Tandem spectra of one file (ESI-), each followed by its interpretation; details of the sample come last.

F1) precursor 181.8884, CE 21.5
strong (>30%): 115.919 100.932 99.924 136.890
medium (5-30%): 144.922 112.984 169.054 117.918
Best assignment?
Reads as inorganic or metal-containing ion. Eluted at 8 s.

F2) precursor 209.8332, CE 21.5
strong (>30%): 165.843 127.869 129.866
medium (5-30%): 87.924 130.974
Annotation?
Reads as inorganic or metal-containing ion. Eluted at 7 s.

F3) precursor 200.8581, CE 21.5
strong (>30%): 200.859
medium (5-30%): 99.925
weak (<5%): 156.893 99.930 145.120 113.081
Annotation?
Reads as inorganic or metal-containing ion. Eluted at 13 s.

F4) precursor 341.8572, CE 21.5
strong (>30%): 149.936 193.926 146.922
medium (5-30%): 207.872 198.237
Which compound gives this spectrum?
Reads as inorganic or metal-containing ion. Eluted at 8 s.

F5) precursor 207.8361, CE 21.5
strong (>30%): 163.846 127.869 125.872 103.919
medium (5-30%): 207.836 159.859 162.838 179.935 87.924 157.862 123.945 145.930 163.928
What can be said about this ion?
Reads as inorganic or metal-containing ion. Eluted at 3 s.

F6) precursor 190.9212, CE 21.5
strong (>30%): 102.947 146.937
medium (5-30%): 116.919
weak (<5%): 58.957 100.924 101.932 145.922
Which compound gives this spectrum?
Reads as inorganic or metal-containing ion. The spectrum may be mixed. Eluted at 4 s.

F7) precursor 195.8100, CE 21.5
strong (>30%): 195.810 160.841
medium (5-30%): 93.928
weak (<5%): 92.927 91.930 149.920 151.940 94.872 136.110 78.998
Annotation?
Reads as inorganic or metal-containing ion. Eluted at 6 s.

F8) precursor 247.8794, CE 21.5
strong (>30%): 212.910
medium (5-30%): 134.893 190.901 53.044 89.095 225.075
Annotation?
Reads as inorganic or metal-containing ion. Eluted at 9 s.

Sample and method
Organism or sample type: Solanum lycopersicum
Mass spectrometer: Thermo Q Exactive Plus Orbitrap
This injection: method: C30 reversed phase, negative mode; treatment: hypoxia (48 h waterlogging); extract: isopropanol/chloroform/methanol lipid extraction; material: roots; strain: Moneymaker; chromatography: Reversed phase; Thermo Accucore C30 (150 x 2.1mm,2.6um)
Project: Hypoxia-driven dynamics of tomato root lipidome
